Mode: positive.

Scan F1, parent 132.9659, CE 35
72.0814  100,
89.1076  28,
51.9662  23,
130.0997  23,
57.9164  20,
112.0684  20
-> Unassigned. It comes off at 24.0 min.

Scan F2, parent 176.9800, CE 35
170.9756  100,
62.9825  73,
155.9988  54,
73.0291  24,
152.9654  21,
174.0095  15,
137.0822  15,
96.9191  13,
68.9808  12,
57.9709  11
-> Reads as inorganic or metal-containing ion. (p = 0.65). It comes off at 24.1 min.

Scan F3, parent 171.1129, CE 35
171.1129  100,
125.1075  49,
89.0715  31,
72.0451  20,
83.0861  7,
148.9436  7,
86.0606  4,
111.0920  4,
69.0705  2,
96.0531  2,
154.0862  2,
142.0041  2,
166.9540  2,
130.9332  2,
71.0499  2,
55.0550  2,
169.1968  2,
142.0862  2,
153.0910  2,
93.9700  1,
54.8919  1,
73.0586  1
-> Ion C8H15N2O2+, likely [M+H]+ of C8H14N2O2; structure open. (p = 0.81) The spectrum may be mixed. It comes off at 24.2 min.
Fragment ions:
69.0705 = C5H9+
72.0451 = C3H6NO+
83.0861 = C6H11+
86.0606 = C4H8NO+
89.0715 = C3H9N2O+
111.0920 = C6H11N2+
125.1075 = C7H13N2+
154.0862 = C8H12NO2+
171.1129 = precursor

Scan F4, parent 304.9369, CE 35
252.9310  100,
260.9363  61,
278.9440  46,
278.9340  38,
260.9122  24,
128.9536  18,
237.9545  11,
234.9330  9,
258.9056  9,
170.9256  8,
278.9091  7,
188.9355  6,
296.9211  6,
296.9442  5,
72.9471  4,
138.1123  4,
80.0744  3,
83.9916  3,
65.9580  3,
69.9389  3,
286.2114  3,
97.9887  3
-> Reads as inorganic or metal-containing ion. (p = 0.80). It comes off at 24.2 min.

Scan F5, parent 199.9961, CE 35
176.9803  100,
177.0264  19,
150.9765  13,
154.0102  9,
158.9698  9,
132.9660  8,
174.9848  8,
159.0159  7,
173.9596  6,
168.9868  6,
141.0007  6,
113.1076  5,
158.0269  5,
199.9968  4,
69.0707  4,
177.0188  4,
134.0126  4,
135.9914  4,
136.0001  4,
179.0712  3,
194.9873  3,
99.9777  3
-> Reads as inorganic or metal-containing ion. (p = 0.80). It comes off at 24.3 min.

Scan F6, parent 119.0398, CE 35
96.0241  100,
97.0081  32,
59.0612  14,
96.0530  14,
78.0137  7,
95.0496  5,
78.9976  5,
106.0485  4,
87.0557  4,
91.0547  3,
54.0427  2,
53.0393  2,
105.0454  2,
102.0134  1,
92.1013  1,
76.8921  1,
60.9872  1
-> Likely aluminium adduct ion: AlC2H8N2O2+. (p = 0.55). It comes off at 24.3 min.

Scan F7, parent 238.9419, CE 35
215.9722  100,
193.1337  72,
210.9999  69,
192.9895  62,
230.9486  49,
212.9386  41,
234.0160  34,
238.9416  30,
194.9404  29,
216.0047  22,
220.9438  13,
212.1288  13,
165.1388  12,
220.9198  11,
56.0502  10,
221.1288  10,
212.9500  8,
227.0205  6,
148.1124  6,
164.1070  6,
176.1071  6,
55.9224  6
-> No confident match or formula. The spectrum may be mixed. It comes off at 24.4 min.

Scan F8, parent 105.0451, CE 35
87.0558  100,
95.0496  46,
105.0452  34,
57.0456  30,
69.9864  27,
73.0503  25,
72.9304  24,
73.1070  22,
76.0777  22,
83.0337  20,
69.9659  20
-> No confident match or formula. It comes off at 24.4 min.

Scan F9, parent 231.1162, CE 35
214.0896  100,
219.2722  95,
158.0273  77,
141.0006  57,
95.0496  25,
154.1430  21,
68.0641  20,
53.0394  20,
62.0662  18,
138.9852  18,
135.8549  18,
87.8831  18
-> Best ion formula, uncertain: C10H19N2O2S+. Much of the strong signal is not assigned to this ion. It comes off at 24.5 min.

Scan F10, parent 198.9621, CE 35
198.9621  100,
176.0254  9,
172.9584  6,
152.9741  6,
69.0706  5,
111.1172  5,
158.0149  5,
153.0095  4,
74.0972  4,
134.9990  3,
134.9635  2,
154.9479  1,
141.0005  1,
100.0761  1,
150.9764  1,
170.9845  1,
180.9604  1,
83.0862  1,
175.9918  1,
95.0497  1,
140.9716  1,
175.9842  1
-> No confident match or formula. It comes off at 24.5 min.

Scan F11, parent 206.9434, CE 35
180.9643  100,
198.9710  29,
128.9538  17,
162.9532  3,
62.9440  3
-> Reads as inorganic or metal-containing ion. (p = 0.65). It comes off at 24.5 min.

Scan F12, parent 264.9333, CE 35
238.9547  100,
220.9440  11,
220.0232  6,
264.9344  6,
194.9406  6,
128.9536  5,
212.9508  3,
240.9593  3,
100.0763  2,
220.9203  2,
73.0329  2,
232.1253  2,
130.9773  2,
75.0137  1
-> Reads as inorganic or metal-containing ion. (p = 0.80). It comes off at 24.6 min.

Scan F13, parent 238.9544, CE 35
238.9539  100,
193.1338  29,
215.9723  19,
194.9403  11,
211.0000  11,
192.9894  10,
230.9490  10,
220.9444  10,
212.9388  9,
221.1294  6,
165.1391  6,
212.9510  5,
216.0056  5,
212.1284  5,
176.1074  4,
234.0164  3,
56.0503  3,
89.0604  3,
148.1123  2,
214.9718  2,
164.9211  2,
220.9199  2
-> Losses from the precursor: H2O to 220.9444. The spectrum may be mixed. It comes off at 24.6 min.

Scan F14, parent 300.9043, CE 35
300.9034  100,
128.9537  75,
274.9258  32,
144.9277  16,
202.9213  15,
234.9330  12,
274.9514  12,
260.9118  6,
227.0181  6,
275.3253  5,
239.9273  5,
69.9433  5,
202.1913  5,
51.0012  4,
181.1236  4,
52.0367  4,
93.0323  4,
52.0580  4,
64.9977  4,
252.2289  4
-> Reads as inorganic or metal-containing ion. (p = 0.80). It comes off at 24.8 min.

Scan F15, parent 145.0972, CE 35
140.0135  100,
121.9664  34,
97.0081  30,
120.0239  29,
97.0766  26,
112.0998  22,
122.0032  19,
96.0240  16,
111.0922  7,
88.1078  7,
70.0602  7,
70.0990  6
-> Low-mass fragments fit 111.0922 C6H11N2+, 97.0766 C5H9N2+. The spectrum may be mixed. It comes off at 24.8 min.

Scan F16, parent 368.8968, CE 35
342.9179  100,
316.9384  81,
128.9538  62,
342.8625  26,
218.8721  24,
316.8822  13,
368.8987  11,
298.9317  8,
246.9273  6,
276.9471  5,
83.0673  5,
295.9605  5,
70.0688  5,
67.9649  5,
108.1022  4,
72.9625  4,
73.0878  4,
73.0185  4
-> Reads as inorganic or metal-containing ion. (p = 0.80). It comes off at 24.8 min.

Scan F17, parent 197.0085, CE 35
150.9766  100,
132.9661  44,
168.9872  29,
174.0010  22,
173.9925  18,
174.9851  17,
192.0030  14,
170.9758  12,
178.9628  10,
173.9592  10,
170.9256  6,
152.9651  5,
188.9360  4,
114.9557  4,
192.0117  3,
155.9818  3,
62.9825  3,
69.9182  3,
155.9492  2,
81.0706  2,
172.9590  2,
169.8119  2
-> Reads as inorganic or metal-containing ion. (p = 0.80). It comes off at 24.8 min.

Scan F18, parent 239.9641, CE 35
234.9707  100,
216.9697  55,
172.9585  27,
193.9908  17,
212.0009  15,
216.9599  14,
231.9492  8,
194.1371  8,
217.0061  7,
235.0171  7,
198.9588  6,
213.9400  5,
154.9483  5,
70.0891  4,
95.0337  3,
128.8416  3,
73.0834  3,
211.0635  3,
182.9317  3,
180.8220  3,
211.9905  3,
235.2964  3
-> Reads as inorganic or metal-containing ion. (p = 0.80). It comes off at 24.8 min.

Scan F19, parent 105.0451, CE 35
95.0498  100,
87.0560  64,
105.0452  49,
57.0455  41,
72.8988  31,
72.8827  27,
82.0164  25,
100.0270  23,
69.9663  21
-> No annotation. The spectrum may be mixed. It comes off at 24.9 min.

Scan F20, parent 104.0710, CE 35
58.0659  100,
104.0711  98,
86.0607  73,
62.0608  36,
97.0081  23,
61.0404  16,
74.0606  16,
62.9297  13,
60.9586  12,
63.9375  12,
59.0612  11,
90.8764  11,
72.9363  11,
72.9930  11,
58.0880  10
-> Best ion formula, uncertain: C4H10NO2+. (p = 0.61). It comes off at 24.9 min.
Fragment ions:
58.0659 = C3H8N+
62.0608 = C2H8NO+
74.0606 = C3H8NO+
86.0607 = C4H8NO+
104.0711 = precursor

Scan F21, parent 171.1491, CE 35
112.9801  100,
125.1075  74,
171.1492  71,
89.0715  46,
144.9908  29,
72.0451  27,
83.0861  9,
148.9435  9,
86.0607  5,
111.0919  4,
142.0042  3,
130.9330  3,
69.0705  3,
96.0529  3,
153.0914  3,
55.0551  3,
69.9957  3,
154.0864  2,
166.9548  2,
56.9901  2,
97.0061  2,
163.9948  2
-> Best ion formula, uncertain: C9H19N2O+. This scan alone may not settle the call. (p = 0.78) The spectrum may be mixed. It comes off at 24.9 min.
Fragment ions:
72.0451 = C3H6NO+
83.0861 = C6H11+
86.0607 = C4H8NO+
89.0715 = C3H9N2O+
111.0919 = C6H11N2+
125.1075 = C7H13N2+
171.1492 = precursor

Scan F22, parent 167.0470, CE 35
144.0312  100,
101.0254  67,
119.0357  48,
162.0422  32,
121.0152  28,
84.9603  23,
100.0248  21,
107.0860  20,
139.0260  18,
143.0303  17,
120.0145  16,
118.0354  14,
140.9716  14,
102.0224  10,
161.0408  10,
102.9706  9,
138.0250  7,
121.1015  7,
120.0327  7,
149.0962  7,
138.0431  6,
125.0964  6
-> No annotation. It comes off at 24.9 min.

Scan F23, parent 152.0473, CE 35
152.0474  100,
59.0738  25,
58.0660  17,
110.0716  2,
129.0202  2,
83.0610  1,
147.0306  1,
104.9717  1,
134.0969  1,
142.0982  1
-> Ion C6H11KNO+, likely [M+K]+ of C6H11NO; structure open. Another ion of the same compound would help confirm this. (p = 0.73). It comes off at 25.0 min.
Fragment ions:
58.0660 = C3H8N+
152.0474 = precursor

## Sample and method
Acquired on: Q Exactive
Run type: standard
Method: HILIC positive mode DDA
Material: standard mix of compounds in water
Sample: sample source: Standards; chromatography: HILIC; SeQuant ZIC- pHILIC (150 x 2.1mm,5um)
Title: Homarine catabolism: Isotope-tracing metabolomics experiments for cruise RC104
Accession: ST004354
